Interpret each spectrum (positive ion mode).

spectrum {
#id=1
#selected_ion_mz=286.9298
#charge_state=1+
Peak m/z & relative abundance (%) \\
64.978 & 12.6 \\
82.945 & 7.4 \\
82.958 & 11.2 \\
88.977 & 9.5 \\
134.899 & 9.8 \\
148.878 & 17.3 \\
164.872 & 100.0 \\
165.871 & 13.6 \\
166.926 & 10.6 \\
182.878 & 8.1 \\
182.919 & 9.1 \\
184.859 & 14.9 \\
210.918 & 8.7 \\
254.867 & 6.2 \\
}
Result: Likely inorganic or metal-containing ion. (p = 0.80).

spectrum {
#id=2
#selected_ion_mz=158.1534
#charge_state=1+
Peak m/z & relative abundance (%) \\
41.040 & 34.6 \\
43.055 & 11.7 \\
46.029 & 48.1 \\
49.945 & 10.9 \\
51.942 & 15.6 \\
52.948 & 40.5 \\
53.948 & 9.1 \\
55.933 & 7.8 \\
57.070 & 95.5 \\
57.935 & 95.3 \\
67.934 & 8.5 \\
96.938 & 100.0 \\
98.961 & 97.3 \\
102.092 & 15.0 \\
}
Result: Best ion formula, uncertain: C9H20NO+. This spectrum alone may not be enough to confirm it. Some main peaks are unassigned, so the spectrum may be mixed.

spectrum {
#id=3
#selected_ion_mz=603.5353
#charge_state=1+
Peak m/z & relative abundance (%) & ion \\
55.055 & 5.5 & C4H7+ \\
57.069 & 8.1 & C4H9+ \\
67.055 & 6.8 & C5H7+ \\
71.085 & 18.0 & C5H11+ \\
80.061 & 6.9 &  \\
81.070 & 21.9 & C6H9+ \\
97.099 & 5.6 &  \\
109.101 & 11.3 & C8H13+ \\
121.101 & 17.7 & C9H13+ \\
135.117 & 4.0 & C10H15+ \\
247.242 & 5.9 & C18H31+ \\
265.252 & 21.4 & C18H33O+ \\
403.396 & 4.4 &  \\
603.533 & 100.0 & precursor \\
}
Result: Best ion formula, uncertain: C39H71O4+. (p = 0.81).

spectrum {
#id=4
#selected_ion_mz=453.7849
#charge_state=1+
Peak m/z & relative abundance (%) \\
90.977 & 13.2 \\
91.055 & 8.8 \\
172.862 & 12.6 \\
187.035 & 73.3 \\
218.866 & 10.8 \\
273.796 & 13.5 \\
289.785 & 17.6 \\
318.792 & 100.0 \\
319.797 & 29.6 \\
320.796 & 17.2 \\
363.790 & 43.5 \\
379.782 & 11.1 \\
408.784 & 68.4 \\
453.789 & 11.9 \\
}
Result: Likely inorganic or metal-containing ion. (p = 0.80).

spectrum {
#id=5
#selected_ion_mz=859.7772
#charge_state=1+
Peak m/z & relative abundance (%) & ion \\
46.066 & 12.4 &  \\
93.070 & 7.8 & C7H9+ \\
107.087 & 16.9 &  \\
283.272 & 9.0 &  \\
313.270 & 13.8 &  \\
529.448 & 9.1 & C31H61O6+ \\
529.497 & 8.4 & C36H65O2+ \\
577.516 & 100.0 & C37H69O4+ \\
578.519 & 15.7 &  \\
603.531 & 41.9 & C39H71O4+ \\
604.546 & 12.7 &  \\
731.674 & 6.0 &  \\
750.380 & 5.7 &  \\
859.771 & 82.1 & precursor \\
}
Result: Best ion formula, uncertain: C55H103O6+.

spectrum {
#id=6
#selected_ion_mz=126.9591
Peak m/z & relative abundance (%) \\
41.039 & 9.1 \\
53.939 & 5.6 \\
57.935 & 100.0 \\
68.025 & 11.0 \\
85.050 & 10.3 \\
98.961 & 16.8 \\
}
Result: Likely inorganic or metal-containing ion. (p = 0.80).

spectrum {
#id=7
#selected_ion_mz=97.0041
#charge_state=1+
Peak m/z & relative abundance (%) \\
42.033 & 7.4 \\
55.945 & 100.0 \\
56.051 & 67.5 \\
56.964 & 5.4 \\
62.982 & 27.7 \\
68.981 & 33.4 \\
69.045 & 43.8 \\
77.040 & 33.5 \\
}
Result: No confident formula. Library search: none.

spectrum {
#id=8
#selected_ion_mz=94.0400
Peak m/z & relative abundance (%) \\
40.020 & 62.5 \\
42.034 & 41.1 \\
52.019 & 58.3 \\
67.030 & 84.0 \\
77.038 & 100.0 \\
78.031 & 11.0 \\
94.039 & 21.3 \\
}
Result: Best ion formula, uncertain: C4H4N3+. This spectrum alone may not be enough to confirm it.

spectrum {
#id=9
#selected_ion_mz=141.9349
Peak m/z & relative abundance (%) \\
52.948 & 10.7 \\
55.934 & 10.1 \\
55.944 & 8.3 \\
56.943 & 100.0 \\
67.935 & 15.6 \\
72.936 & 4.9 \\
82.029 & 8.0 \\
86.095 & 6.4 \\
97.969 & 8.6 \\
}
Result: Likely inorganic or metal-containing ion. (p = 0.80).

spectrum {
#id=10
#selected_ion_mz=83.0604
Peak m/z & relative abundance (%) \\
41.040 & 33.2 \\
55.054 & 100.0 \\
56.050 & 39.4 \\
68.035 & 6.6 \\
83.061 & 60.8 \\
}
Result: Likely formula C4H6N2 ([M+H]+, ion C4H7N2+).

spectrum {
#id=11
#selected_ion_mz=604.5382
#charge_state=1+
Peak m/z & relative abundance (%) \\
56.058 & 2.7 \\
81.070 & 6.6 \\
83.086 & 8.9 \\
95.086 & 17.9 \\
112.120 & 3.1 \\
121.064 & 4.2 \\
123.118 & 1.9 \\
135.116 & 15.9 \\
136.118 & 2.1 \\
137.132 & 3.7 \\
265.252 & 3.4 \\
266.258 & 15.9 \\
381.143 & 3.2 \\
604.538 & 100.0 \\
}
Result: Small ions: 137.132 C10H17+, 95.086 C7H11+, 83.086 C6H11+, 81.070 C6H9+. No confident formula. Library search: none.

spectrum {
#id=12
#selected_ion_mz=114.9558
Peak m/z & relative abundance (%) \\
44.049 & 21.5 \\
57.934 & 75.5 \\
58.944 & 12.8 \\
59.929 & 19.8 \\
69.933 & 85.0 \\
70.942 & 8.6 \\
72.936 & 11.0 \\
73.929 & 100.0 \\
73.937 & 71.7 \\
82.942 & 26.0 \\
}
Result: Likely inorganic or metal-containing ion. (p = 0.80).

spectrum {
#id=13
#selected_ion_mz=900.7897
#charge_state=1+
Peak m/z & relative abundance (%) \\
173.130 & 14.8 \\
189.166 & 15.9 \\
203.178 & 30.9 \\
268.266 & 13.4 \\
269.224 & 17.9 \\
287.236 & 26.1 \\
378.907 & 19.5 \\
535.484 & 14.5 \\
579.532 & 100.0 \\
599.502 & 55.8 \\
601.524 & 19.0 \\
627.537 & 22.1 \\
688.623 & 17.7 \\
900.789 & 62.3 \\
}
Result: No confident formula. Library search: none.

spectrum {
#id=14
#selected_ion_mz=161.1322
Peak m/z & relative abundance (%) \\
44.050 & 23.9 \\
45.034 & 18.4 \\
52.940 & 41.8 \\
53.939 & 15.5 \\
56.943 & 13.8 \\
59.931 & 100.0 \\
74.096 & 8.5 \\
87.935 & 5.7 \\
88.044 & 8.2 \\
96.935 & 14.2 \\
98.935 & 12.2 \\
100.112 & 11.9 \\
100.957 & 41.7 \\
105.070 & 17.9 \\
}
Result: Losses from the precursor: C4H8 to 105.070. Small ions: 105.070 C8H9+. No confident formula. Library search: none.

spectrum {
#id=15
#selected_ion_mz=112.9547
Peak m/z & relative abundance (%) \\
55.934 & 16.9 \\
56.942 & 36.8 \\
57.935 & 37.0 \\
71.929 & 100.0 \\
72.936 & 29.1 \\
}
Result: Likely inorganic or metal-containing ion. (p = 0.80).

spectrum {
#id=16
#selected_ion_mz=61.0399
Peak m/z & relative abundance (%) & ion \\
44.013 & 100.0 & CH2NO+ \\
44.050 & 51.4 &  \\
45.054 & 9.1 &  \\
46.061 & 13.3 &  \\
61.039 & 14.5 & precursor \\
}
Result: Best ion formula, uncertain: CH5N2O+. (p = 0.55).
Chance of each structure for CH4N2O [M+H]+: Urea, NC(N)=O 0.45 | something else 0.55

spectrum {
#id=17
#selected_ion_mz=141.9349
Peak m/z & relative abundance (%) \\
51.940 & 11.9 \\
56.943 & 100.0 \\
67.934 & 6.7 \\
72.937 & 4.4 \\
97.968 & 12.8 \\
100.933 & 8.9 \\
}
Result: Likely inorganic or metal-containing ion. (p = 0.80).

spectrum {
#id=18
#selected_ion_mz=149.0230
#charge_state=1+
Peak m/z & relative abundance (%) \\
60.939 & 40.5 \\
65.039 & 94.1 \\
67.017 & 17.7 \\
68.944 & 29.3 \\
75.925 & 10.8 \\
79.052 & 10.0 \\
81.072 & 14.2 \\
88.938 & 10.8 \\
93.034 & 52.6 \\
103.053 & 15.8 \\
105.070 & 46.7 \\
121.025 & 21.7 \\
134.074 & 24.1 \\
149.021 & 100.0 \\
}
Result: Small ions: 65.039 C5H5+. No confident formula. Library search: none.

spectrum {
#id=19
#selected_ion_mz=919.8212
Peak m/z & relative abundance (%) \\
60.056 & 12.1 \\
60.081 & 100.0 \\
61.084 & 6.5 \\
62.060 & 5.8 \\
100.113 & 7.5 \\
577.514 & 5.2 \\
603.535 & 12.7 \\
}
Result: Small ions: 62.060 C2H8NO+, 60.081 C3H10N+. No confident formula. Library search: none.

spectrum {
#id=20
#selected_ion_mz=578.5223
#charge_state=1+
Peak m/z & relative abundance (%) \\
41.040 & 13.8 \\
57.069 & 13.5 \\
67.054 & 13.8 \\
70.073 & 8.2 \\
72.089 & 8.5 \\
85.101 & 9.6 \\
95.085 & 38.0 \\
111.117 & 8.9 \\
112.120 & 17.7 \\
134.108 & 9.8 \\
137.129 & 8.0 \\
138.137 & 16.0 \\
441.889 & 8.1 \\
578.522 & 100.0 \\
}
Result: Small ions: 111.117 C8H15+, 95.085 C7H11+, 85.101 C6H13+, 67.054 C5H7+, 57.069 C4H9+, 41.040 C3H5+. No confident formula. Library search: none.

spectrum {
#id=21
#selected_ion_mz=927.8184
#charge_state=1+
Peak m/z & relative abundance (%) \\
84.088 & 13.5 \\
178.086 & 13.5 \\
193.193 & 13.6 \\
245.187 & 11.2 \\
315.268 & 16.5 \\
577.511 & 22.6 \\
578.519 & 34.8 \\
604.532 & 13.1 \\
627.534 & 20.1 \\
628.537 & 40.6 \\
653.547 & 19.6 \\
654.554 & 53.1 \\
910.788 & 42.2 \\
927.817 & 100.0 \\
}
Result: Losses from the precursor: NH3 to 910.788. No confident formula. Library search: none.

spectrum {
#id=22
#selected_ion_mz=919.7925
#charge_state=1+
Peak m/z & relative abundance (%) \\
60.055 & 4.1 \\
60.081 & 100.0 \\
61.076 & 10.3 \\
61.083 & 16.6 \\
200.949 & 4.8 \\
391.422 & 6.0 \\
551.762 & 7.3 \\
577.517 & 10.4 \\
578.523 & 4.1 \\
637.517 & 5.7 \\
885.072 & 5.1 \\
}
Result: Small ions: 61.076 C2H9N2+, 60.081 C3H10N+. No confident formula. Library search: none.

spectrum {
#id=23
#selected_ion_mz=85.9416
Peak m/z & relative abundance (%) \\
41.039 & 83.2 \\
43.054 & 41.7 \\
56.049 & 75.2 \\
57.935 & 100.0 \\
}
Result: No confident formula. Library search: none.

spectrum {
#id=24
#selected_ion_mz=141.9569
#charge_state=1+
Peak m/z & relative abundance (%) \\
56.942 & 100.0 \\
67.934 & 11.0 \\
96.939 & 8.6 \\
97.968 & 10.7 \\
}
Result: Likely inorganic or metal-containing ion. (p = 0.80).

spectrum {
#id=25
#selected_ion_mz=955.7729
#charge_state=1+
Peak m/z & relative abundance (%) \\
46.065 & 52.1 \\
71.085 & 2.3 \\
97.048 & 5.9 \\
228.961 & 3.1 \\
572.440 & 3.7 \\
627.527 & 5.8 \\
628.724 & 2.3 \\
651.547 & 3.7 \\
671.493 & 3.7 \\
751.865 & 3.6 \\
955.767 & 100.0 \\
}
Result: Best ion formula, uncertain: C63H103O6+.

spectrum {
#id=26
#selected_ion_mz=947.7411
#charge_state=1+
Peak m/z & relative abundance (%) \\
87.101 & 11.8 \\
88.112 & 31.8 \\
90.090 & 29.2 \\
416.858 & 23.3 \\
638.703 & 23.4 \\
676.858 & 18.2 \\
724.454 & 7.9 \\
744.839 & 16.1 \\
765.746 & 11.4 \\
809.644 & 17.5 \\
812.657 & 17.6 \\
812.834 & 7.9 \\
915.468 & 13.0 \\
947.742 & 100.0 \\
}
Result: Small ions: 90.090 C4H12NO+, 88.112 C5H14N+. No confident formula. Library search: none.

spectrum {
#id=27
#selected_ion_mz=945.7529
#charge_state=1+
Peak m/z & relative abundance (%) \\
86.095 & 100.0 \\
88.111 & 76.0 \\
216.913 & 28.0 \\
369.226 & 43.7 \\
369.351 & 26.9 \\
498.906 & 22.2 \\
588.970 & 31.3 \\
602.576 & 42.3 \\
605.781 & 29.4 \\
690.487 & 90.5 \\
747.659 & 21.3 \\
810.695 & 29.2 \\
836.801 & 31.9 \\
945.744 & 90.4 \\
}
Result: Small ions: 88.111 C5H14N+, 86.095 C5H12N+. Commonly read as 86.095 (leucine or isoleucine immonium), though other structures fit. No confident formula. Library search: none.

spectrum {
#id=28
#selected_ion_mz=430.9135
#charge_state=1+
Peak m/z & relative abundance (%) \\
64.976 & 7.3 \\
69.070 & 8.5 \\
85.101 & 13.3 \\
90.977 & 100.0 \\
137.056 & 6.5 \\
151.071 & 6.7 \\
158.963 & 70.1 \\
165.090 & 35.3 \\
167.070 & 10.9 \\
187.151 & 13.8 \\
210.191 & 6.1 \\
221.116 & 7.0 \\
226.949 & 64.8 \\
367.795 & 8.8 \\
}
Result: Small ions: 85.101 C6H13+, 69.070 C5H9+. No confident formula. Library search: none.

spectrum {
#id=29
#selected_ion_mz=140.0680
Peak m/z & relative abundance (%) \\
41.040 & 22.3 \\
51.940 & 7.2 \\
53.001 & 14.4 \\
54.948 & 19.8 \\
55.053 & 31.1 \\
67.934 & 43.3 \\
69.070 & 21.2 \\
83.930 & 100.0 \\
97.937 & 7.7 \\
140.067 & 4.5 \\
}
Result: Likely inorganic or metal-containing ion. This scan alone may not settle the call. (p = 0.74).

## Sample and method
Sample origin: Homo sapiens
Acquired on: 6545 Q-TOF LC/MS
Dataset: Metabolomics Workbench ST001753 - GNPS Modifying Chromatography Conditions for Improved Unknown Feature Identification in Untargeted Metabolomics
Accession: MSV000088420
